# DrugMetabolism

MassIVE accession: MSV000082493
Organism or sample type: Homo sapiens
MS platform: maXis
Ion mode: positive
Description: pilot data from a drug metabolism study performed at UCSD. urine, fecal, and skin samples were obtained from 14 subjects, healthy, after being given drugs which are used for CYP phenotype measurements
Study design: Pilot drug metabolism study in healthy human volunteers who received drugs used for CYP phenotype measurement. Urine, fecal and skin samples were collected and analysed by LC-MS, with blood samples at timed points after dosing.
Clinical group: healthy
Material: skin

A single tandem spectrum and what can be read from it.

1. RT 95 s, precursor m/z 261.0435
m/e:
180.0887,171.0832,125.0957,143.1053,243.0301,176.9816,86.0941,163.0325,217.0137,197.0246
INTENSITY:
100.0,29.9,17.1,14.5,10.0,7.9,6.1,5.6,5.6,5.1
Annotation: Tentative formulas, best first: C9H14N2O3PS+ (39% of fragment height). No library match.
